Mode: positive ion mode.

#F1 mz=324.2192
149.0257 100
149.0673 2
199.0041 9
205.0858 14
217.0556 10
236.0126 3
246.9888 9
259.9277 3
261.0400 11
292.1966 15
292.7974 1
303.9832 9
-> Best ion formula, uncertain: C18H30NO4+. Observed at 15.8 min.

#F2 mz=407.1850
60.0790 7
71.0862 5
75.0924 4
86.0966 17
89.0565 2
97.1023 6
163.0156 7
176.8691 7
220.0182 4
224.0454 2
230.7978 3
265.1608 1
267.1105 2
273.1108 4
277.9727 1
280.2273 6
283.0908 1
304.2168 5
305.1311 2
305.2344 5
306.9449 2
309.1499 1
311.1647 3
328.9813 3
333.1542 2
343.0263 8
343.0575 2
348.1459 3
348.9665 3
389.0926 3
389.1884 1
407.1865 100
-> Unknown. Observed at 15.9 min.

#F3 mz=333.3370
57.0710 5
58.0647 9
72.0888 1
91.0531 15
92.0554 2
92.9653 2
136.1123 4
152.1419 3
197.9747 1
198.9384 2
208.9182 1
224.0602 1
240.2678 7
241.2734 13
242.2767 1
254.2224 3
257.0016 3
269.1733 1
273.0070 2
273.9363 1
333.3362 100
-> No annotation. Observed at 15.8 min.

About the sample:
Species: Mus musculus
Mass spectrometer: 6545 Q-TOF LC/MS
Study design: Bronchoalveolar lavage fluid from mice with or without induced acute respiratory distress syndrome (ARDS) was profiled by untargeted metabolomics. ARDS mice were treated with engineered extracellular vesicles carrying IL10 or IL4, compared with LPS-only and sham groups and healthy controls.
This injection: treatment: LPS ARDS plus IL10 engineered EVs; latitude and longitude as deposited: 40.00 N, 83.02 W; extract: chloroform-methanol-water (1:3:1); material: bronchoalveolar lavage fluid; health: ARDS model
Project: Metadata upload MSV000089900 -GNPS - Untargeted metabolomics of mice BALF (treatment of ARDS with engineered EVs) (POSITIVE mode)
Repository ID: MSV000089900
